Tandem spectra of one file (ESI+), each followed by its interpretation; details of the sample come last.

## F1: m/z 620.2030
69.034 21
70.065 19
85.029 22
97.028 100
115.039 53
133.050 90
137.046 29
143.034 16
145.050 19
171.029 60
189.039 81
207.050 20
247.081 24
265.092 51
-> Likely formula C22H34O19 ([M+NH4]+, ion C22H38NO19+). Class: Organooxygen compounds. (p = 0.83). RT 0.5 min.
Chance of each structure for C22H34O19 [M+NH4]+: Ribocitrin, O=C(O)CCC(CC(=O)O)(OC1OC(CO)C(OC2OC(CO)C(O)C2OC2OC(CO)C(O)C2O)C1O)C(=O)O: 43%; O=C(O)CCC(CC(=O)O)(OC1OC(CO)C(OC2OC(CO)C(O)C2O)C1OC1OC(CO)C(O)C1O)C(=O)O: 11%; none of these: 46%
Fragment ions: 69.034 C4H5O+; 85.029 C4H5O2+; 97.028 C5H5O2+; 115.039 C5H7O3+; 133.050 C5H9O4+; 143.034 C6H7O4+; 145.050 C6H9O4+; 171.029 C7H7O5+; 189.039 C7H9O6+; 207.050 C7H11O7+; 247.081 C10H15O7+; 265.092 C10H17O8+

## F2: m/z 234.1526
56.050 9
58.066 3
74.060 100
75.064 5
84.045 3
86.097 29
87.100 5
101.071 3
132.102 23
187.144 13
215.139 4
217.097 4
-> [M+H]+ of C10H20N2O4; a weak lead is Ile-Thr, CCC(C)C(N)C(=O)NC(C(=O)O)C(C)O or something close to it. Class: Carboxylic acids and derivatives. The selected precursor is its M+1 isotope peak. (p = 0.50). RT 0.7 min.

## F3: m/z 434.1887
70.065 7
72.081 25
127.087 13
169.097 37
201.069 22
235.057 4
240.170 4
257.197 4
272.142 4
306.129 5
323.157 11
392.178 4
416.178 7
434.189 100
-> Likely formula C17H31N5O4S2 ([M+H]+, ion C17H32N5O4S2+). Class: Carboxylic acids and derivatives. (p = 0.87). RT 0.5 min.
Fragment ions: 70.065 C4H8N+; 72.081 C4H10N+; 127.087 C6H11N2O+; 169.097 C8H13N2O2+; 240.170 C12H22N3O2+ loss of C5H10N2O2S2; 257.197 C12H25N4O2+ loss of C5H7NO2S2; 272.142 C12H22N3O2S+ loss of C5H10N2O2S; 306.129 C12H24N3O2S2+ loss of C5H8N2O2; 323.157 C12H27N4O2S2+ loss of C5H5NO2; 392.178 C15H30N5O3S2+ loss of C2H2O; 416.178 C17H30N5O3S2+ loss of H2O; 434.189 precursor

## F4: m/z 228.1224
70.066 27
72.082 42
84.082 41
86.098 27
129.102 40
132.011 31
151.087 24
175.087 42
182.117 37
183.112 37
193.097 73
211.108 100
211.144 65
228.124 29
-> Composition C11H18NO4+; not identified further. A better scan would help confirm this. Some main peaks are unassigned, so the spectrum may be mixed. RT 0.4 min.

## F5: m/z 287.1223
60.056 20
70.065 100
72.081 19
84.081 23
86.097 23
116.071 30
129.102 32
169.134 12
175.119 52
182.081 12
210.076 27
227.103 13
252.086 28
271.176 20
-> Best ion formula, uncertain: C12H19N2O6+. (p = 0.54). RT 0.4 min.
Fragment ions: 70.065 C4H8N+; 72.081 C4H10N+; 84.081 C5H10N+; 86.097 C5H12N+; 116.071 C5H10NO2+ loss of C7H9NO4; 129.102 C6H13N2O+ loss of C6H6O5; 169.134 C9H17N2O+ loss of C3H2O5; 182.081 C9H12NO3+ loss of C3H7NO3; 210.076 C10H12NO4+ loss of C2H7NO2; 227.103 C10H15N2O4+ loss of C2H4O2; 252.086 C12H14NO5+ loss of H2O + NH3

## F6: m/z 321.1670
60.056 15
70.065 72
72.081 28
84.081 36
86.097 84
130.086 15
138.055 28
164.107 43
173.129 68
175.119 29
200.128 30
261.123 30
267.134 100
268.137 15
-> Best ion formula, uncertain: C13H25N2O7+. A better scan would help confirm this. (p = 0.77). RT 0.5 min.
Fragment ions: 70.065 C4H8N+; 72.081 C4H10N+; 84.081 C5H10N+; 86.097 C5H12N+; 130.086 C6H12NO2+ loss of C7H13NO5; 138.055 C7H8NO2+ loss of C6H17NO5; 164.107 C10H14NO+ loss of C3H11NO6; 173.129 C8H17N2O2+ loss of C5H8O5; 200.128 C10H18NO3+ loss of C3H7NO4; 267.134 C13H19N2O4+ loss of 3 H2O

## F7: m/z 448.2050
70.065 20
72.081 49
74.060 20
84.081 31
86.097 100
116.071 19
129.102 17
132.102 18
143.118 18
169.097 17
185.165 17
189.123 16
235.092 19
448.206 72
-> Small ions: 143.118 C7H15N2O+, 129.102 C6H13N2O+, 116.071 C5H10NO2+, 86.097 C5H12N+, 84.081 C5H10N+, 74.060 C3H8NO+, 72.081 C4H10N+, 70.065 C4H8N+. Commonly read as 86.097 (leucine or isoleucine immonium), 84.081 (lysine or pipecolate immonium), 70.065 (proline immonium), though other structures fit. RT 0.7 min.

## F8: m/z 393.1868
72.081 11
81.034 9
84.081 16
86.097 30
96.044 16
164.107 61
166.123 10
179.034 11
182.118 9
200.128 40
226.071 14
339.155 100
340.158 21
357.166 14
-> Likely formula C16H28N2O9 ([M+H]+, ion C16H29N2O9+). (p = 0.76). RT 0.5 min.
Fragment ions: 72.081 C4H10N+; 81.034 C5H5O+; 84.081 C5H10N+; 86.097 C5H12N+; 96.044 C5H6NO+; 164.107 C10H14NO+; 166.123 C10H16NO+; 179.034 C9H7O4+; 182.118 C10H16NO2+; 200.128 C10H18NO3+ loss of C6H11NO6; 339.155 C16H23N2O6+ loss of 3 H2O; 357.166 C16H25N2O7+ loss of 2 H2O

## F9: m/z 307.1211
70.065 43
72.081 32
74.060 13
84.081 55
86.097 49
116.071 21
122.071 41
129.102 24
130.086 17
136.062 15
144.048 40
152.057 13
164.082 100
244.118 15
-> Best ion formula, uncertain: C14H19N4O2S+. A better scan would help confirm this. (p = 0.57). RT 0.5 min.
Fragment ions: 70.065 C4H8N+; 72.081 C4H10N+; 74.060 C3H8NO+; 84.081 C5H10N+; 86.097 C5H12N+; 116.071 C5H10NO2+ loss of C9H9N3S; 122.071 C6H8N3+ loss of C8H11NO2S; 129.102 C6H13N2O+ loss of C8H6N2OS; 130.086 C6H12NO2+ loss of C8H7N3S; 144.048 C6H10NOS+ loss of C8H9N3O; 164.082 C8H10N3O+ loss of C6H9NOS

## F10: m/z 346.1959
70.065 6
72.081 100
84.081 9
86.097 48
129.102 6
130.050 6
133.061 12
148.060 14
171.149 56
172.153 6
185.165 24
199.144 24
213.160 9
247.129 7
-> [M+H]+ of C15H27N3O6; a weak lead is Val-Val-Glu, CC(C)C(N)C(=O)NC(C(=O)NC(CCC(=O)O)C(=O)O)C(C)C or something close to it. (p = 0.51). RT 0.5 min.
Chance of each structure for C15H27N3O6 [M+H]+: Val-Val-Glu, CC(C)C(N)C(=O)NC(C(=O)NC(CCC(=O)O)C(=O)O)C(C)C: 42%; Val-Glu-Val, CC(C)C(N)C(=O)NC(CCC(=O)O)C(=O)NC(C(=O)O)C(C)C: 3%; none of these: 55%
Fragment ions: 70.065 C4H8N+; 72.081 C4H10N+; 84.081 C5H10N+; 86.097 C5H12N+; 129.102 C6H13N2O+; 130.050 C5H8NO3+; 133.061 C4H9N2O3+; 148.060 C5H10NO4+ loss of C10H18N2O2; 171.149 C9H19N2O+ loss of C6H9NO5; 185.165 C10H21N2O+ loss of C5H7NO5; 199.144 C10H19N2O2+ loss of C5H9NO4; 213.160 C11H21N2O2+ loss of C4H7NO4; 247.129 C10H19N2O5+ loss of C5H9NO

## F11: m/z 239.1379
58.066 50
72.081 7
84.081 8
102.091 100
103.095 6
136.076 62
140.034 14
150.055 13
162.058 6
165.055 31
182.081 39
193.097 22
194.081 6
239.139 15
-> Best ion formula, uncertain: C12H19N2O3+. A better scan would help confirm this. (p = 0.89). RT 0.5 min.
Fragment ions: 58.066 C3H8N+ loss of C9H11NO3; 72.081 C4H10N+ loss of C8H9NO3; 84.081 C5H10N+ loss of C7H9NO3; 102.091 C5H12NO+ loss of C7H7NO2; 136.076 C8H10NO+ loss of C4H9NO2; 140.034 C6H6NO3+ loss of C6H13N; 150.055 C8H8NO2+ loss of C4H11NO; 165.055 C9H9O3+ loss of C3H10N2; 182.081 C9H12NO3+ loss of C3H7N; 193.097 C10H13N2O2+ loss of C2H6O; 194.081 C10H12NO3+ loss of C2H7N; 239.139 precursor

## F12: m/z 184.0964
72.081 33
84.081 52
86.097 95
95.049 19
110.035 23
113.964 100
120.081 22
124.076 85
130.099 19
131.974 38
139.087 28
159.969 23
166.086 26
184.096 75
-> Composition C9H14NO3+; not identified further. (p = 0.92). RT 0.6 min.
Fragment ions: 72.081 C4H10N+ loss of C5H4O3; 84.081 C5H10N+ loss of C4H4O3; 86.097 C5H12N+ loss of C4H2O3; 95.049 C6H7O+ loss of C3H7NO2; 120.081 C8H10N+ loss of CH2O2 + H2O; 124.076 C7H10NO+ loss of C2H4O2; 166.086 C9H12NO2+ loss of H2O; 184.096 precursor

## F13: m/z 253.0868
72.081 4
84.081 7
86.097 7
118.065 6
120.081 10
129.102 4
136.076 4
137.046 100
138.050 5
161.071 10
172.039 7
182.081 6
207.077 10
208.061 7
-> Small ions: 120.081 C8H10N+, 118.065 C8H8N+, 86.097 C5H12N+, 84.081 C5H10N+. RT 0.5 min.

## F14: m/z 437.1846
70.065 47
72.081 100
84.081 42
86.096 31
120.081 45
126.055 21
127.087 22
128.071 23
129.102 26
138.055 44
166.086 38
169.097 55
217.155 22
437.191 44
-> Small ions: 120.081 C8H10N+, 86.096 C5H12N+, 84.081 C5H10N+, 72.081 C4H10N+, 70.065 C4H8N+. Commonly read as 120.081 (phenylalanine immonium), 86.096 (leucine or isoleucine immonium), 84.081 (lysine or pipecolate immonium), though other structures fit. Formula candidates: C20H29N4O5S+ (score 0.21, explains 100%). RT 0.5 min.

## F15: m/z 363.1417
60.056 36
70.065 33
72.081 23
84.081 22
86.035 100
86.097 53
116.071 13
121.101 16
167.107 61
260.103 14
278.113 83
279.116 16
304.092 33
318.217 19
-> Small ions: 116.071 C5H10NO2+, 86.097 C5H12N+, 84.081 C5H10N+, 72.081 C4H10N+, 70.065 C4H8N+. Commonly read as 86.097 (leucine or isoleucine immonium), 84.081 (lysine or pipecolate immonium), 70.065 (proline immonium), though other structures fit. RT 0.7 min.

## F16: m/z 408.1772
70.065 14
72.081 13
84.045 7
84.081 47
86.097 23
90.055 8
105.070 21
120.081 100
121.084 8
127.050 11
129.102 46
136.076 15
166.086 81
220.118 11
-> Small ions: 127.050 C5H7N2O2+, 120.081 C8H10N+, 105.070 C8H9+, 90.055 C3H8NO2+, 86.097 C5H12N+, 84.081 C5H10N+, 84.045 C4H6NO+, 72.081 C4H10N+, 70.065 C4H8N+. Commonly read as 120.081 (phenylalanine immonium), 86.097 (leucine or isoleucine immonium), 84.081 (lysine or pipecolate immonium), though other structures fit. Formula candidates: C19H26N3O7+ (score 0.36, explains 100%). RT 0.6 min.

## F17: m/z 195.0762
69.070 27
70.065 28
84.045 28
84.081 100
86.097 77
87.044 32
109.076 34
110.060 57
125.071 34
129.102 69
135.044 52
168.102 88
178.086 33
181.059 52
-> Best ion formula, uncertain: C9H11N2O3+. RT 0.5 min.

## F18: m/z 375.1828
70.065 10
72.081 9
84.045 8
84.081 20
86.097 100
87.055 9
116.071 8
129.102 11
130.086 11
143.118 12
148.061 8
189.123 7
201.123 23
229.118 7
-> Small ions: 130.086 C6H12NO2+, 116.071 C5H10NO2+, 87.055 C3H7N2O+, 86.097 C5H12N+, 84.081 C5H10N+, 84.045 C4H6NO+, 72.081 C4H10N+, 70.065 C4H8N+. Commonly read as 86.097 (leucine or isoleucine immonium), 84.081 (lysine or pipecolate immonium), though other structures fit. RT 0.7 min.

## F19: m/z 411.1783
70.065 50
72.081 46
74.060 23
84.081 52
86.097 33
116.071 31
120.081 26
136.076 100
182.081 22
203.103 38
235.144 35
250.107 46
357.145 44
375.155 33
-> Best ion formula, uncertain: C19H27N2O8+. A better scan would help confirm this. (p = 0.67). RT 0.7 min.
Chance of each structure for C19H26N2O8 [M+H]+: O=C(O)C1CCCN1C(=O)C(Cc1ccc(O)cc1)NCC1(O)OCC(O)C1O (in silico): 11%; none of these: 89%
Fragment ions: 70.065 C4H8N+; 72.081 C4H10N+; 74.060 C3H8NO+; 84.081 C5H10N+; 86.097 C5H12N+; 116.071 C5H10NO2+; 120.081 C8H10N+; 136.076 C8H10NO+; 182.081 C9H12NO3+; 203.103 C8H15N2O4+; 235.144 C13H19N2O2+ loss of C6H8O6; 250.107 C13H16NO4+ loss of C6H11NO4; 357.145 C19H21N2O5+ loss of 3 H2O; 375.155 C19H23N2O6+ loss of 2 H2O

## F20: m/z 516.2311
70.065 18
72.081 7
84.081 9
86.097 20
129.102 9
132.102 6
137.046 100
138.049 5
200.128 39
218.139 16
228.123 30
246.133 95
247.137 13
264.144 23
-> Small ions: 132.102 C6H14NO2+, 86.097 C5H12N+, 84.081 C5H10N+, 72.081 C4H10N+, 70.065 C4H8N+. Commonly read as 86.097 (leucine or isoleucine immonium), 70.065 (proline immonium), though other structures fit. RT 0.5 min.

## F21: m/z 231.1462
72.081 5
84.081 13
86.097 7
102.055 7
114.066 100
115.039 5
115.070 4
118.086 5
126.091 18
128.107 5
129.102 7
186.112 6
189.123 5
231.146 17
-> Likely formula C9H18N4O3 ([M+H]+, ion C9H19N4O3+). Class: Carboxylic acids and derivatives. A better scan would help confirm this. (p = 0.90). RT 0.5 min.
Chance of each structure for C9H18N4O3 [M+H]+: CC(C)C(NC(=O)CN(C)C(=N)N)C(=O)O: 30%; CC(NC(=N)N)C(=O)NC(C(=O)O)C(C)C (in silico): 6%; none of these: 64%
Fragment ions: 72.081 C4H10N+ loss of C5H9N3O3; 84.081 C5H10N+ loss of C4H9N3O3; 86.097 C5H12N+ loss of C4H7N3O3; 102.055 C4H8NO2+ loss of C5H11N3O; 114.066 C4H8N3O+ loss of C5H11NO2; 115.039 C5H7O3+ loss of C4H12N4; 118.086 C5H12NO2+ loss of C4H7N3O; 126.091 C7H12NO+ loss of C2H7N3O2; 128.107 C7H14NO+ loss of C2H5N3O2; 129.102 C6H13N2O+ loss of C3H6N2O2; 189.123 C8H17N2O3+ loss of CH2N2; 231.146 precursor

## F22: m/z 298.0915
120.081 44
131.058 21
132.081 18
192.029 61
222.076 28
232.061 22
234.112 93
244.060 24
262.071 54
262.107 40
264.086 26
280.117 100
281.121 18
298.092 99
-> Likely formula C13H15NO7 ([M+H]+, ion C13H16NO7+). A better scan would help confirm this. (p = 0.80). RT 0.7 min.
Fragment ions: 120.081 C8H10N+ loss of C5H6O7; 132.081 C9H10N+ loss of C4H6O7; 192.029 C9H6NO4+ loss of C4H10O3; 222.076 C11H12NO4+ loss of C2H4O3; 232.061 C12H10NO4+ loss of CH6O3; 244.060 C13H10NO4+ loss of 3 H2O; 262.071 C13H12NO5+ loss of 2 H2O; 298.092 precursor

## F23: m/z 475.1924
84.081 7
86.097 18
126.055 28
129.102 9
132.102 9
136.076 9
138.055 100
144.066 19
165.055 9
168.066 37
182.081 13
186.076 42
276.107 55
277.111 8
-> Formula candidates: C20H31N2O11+ (score 0.61, explains 97%). Assuming C20H31N2O11+: fragments: 276.107 C11H18NO7+, 186.076 C8H12NO4+, 182.081 C9H12NO3+, 168.066 C8H10NO3+, 165.055 C9H9O3+, 144.066 C6H10NO3+, 138.055 C7H8NO2+, 136.076 C8H10NO+, 132.102 C6H14NO2+, 129.102 C6H13N2O+, 126.055 C6H8NO2+, 86.097 C5H12N+, 84.081 C5H10N+. RT 0.4 min.

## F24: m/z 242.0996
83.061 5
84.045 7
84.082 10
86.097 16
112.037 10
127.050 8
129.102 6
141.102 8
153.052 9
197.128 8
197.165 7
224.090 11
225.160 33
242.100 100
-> Composition C9H17NNaO5+; not identified further. RT 0.6 min.

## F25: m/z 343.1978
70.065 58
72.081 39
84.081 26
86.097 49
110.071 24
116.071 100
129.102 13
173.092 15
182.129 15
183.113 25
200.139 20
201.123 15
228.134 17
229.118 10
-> [M+H]+ of C15H26N4O5; a weak lead is Leu-Asn-Pro, CC(C)CC(N)C(=O)NC(CC(N)=O)C(=O)N1CCCC1C(=O)O or something close to it. (p = 0.51). RT 0.6 min.
Chance of each structure for C15H26N4O5 [M+H]+: Leu-Asn-Pro, CC(C)CC(N)C(=O)NC(CC(N)=O)C(=O)N1CCCC1C(=O)O: 12%; Ile-Asn-Pro, CCC(C)C(N)C(=O)NC(CC(N)=O)C(=O)N1CCCC1C(=O)O: 6%; none of these: 82%
Fragment ions: 70.065 C4H8N+; 72.081 C4H10N+; 84.081 C5H10N+; 86.097 C5H12N+; 110.071 C5H8N3+; 116.071 C5H10NO2+; 129.102 C6H13N2O+; 173.092 C7H13N2O3+ loss of C8H14N2O2; 182.129 C9H16N3O+ loss of C6H11NO4; 183.113 C9H15N2O2+ loss of C6H12N2O3; 200.139 C9H18N3O2+ loss of C6H9NO3; 201.123 C9H17N2O3+ loss of C6H10N2O2; 228.134 C10H18N3O3+ loss of C5H9NO2; 229.118 C10H17N2O4+ loss of C5H10N2O

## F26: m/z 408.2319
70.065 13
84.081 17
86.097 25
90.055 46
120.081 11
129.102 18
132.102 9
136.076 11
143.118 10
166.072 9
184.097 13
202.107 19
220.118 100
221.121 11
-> Small ions: 143.118 C7H15N2O+, 120.081 C8H10N+, 90.055 C3H8NO2+, 86.097 C5H12N+, 84.081 C5H10N+, 70.065 C4H8N+. Commonly read as 86.097 (leucine or isoleucine immonium), 84.081 (lysine or pipecolate immonium), though other structures fit. RT 0.7 min.

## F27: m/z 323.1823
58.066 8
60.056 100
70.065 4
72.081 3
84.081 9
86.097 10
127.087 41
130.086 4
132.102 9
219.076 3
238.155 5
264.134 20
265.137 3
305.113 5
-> Best ion formula, uncertain: C14H23N6O3+. (p = 0.58). RT 0.4 min.
Fragment ions: 58.066 C3H8N+; 84.081 C5H10N+; 86.097 C5H12N+; 127.087 C6H11N2O+ loss of C8H12N4O2; 132.102 C6H14NO2+ loss of C8H9N5O; 238.155 C12H20N3O2+ loss of C2H3N3O; 264.134 C13H18N3O3+ loss of CH5N3

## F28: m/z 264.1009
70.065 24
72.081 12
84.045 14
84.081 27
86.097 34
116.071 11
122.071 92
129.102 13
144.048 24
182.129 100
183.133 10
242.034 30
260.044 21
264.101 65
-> Small ions: 129.102 C6H13N2O+, 116.071 C5H10NO2+, 86.097 C5H12N+, 84.081 C5H10N+, 84.045 C4H6NO+, 72.081 C4H10N+, 70.065 C4H8N+. Commonly read as 86.097 (leucine or isoleucine immonium), 84.081 (lysine or pipecolate immonium), 70.065 (proline immonium), though other structures fit. Formula candidates: C9H18N3O4S+ (score 0.21, explains 76%). RT 0.7 min.

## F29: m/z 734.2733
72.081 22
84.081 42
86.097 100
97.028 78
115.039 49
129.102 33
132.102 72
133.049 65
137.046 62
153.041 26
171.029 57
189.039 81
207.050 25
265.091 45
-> Small ions: 115.039 C5H7O3+, 86.097 C5H12N+, 84.081 C5H10N+, 72.081 C4H10N+. Commonly read as 86.097 (leucine or isoleucine immonium), 84.081 (lysine or pipecolate immonium), though other structures fit. RT 0.5 min.

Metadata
Species: Mus musculus
Mass spectrometer: Q Exactive
Preparation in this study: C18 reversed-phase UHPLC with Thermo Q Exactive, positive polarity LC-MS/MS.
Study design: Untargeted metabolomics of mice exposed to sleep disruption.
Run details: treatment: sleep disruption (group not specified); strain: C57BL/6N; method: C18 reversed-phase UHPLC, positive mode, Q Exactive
Project: ONR MouseStudy
